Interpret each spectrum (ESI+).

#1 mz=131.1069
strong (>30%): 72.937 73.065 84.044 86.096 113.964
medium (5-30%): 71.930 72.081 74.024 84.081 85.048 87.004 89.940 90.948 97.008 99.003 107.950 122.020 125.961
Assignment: Small ions: 86.096 C5H12N+, 84.081 C5H10N+, 73.065 C4H9O+, 72.081 C4H10N+. It comes off at 96 s.

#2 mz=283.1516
strong (>30%): 283.151 [C13H24NaO5+ precursor]
medium (5-30%): 89.060 [C4H9O2+] 133.086 [C6H13O3+] 265.141 [C13H22NaO4+]
weak (<5%): 84.865 99.044 [C5H7O2+] 115.917 135.132 139.942 150.902 164.921 195.915 201.986 206.822 257.070 266.145 275.191
Assignment: Ion formula probably C13H24NaO5+. This spectrum alone may not be enough to confirm it. (p = 0.72). It comes off at 98 s.

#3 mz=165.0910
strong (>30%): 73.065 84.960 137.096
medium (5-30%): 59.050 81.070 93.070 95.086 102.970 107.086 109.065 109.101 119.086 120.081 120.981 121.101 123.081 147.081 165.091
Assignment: Precursor loses H2O to 147.081, CO to 137.096, C2H2O to 123.081, CH2O2 to 119.086. Small ions: 137.096 C9H13O+, 123.081 C8H11O+, 121.101 C9H13+, 120.081 C8H10N+, 119.086 C9H11+, 109.101 C8H13+, 109.065 C7H9O+, 107.086 C8H11+, 95.086 C7H11+, 93.070 C7H9+, 81.070 C6H9+, 73.065 C4H9O+, 59.050 C3H7O+. It comes off at 98 s.

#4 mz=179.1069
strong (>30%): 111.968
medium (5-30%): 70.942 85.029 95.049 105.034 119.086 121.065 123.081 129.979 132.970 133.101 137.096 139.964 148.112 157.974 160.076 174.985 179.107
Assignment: Ion formula probably C11H15O2+. Some main peaks are unassigned, so the spectrum may be mixed. It comes off at 108 s.

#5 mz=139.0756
strong (>30%): 70.942 74.097 95.049 [C6H7O+] 97.065 [C6H9O+] 111.081 [C7H11O+] 111.968 121.065 [C8H9O+] 139.076 [C8H11O2+ precursor]
medium (5-30%): 55.018 [C3H3O+] 88.952 91.054 [C7H7+] 93.070 [C7H9+] 95.086 [C7H11+] 113.096 113.964 116.966 116.972 129.979
Assignment: Ion C8H11O2+, likely [M+H]+ of C8H10O2; structure open. (p = 0.80). It comes off at 109 s.

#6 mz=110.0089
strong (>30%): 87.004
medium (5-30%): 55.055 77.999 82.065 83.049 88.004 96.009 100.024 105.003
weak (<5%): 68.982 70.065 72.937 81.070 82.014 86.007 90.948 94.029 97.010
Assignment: Reads as magnesium adduct ion (MgC3H4NO2+). (p = 0.94). It comes off at 111 s.

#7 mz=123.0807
strong (>30%): 95.049 [C6H7O+] 95.085 [C7H11+] 96.044 100.024 105.070 [C8H9+] 123.081 [C8H11O+ precursor]
medium (5-30%): 55.018 [C3H3O+] 56.965 67.055 [C5H7+] 70.013 79.018 [C5H3O+] 79.055 [C6H7+] 81.070 [C6H9+] 83.050 [C5H7O+] 88.023 91.888 97.065 [C6H9O+] 112.040
Assignment: Ion C8H11O+, likely [M+H]+ of C8H10O; structure open. (p = 0.77). It comes off at 111 s.
Possible structures for C8H10O [M+H]+ (probability): 0.05 4-Ethylphenol, CCc1ccc(O)cc1; 0.03 2-Phenylethanol, OCCc1ccccc1; 0.03 2-Ethylphenol, CCc1ccccc1O; 0.89 not listed

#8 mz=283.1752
strong (>30%): 89.060 [C4H9O2+ (piece *CCOCCO)] 133.086 [C6H13O3+ (piece *CCOCCOCCO)]
medium (5-30%): 90.063 177.112 [C8H17O4+ (piece *CCOCCOCCOCCO)] 225.110 265.141 267.157 283.175 [C12H27O7+ precursor]
weak (<5%): 78.880 81.070 87.125 92.009 92.905 113.988 159.116 161.097 225.091 247.133
Assignment: [M+H]+ of C12H26O7, probably Hexaethylene glycol, OCCOCCOCCOCCOCCOCCO. Likely class: Organooxygen compounds. This scan alone may not settle the call. (p = 0.87). It comes off at 112 s.
Possible structures for C12H26O7 [M+H]+ (probability): 0.87 Hexaethylene glycol, OCCOCCOCCOCCOCCOCCO; 0.13 not listed

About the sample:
Sample origin: Homo sapiens
Acquired on: Q Exactive
Study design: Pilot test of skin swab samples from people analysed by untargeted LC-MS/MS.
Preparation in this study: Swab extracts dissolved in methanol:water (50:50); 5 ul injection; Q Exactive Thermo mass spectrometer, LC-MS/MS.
Sample: extract: methanol:water (50:50); method: Q Exactive, LC-MS/MS; material: skin swab
Dataset: CMI Loreal pilot swab samples test
Tags: skin
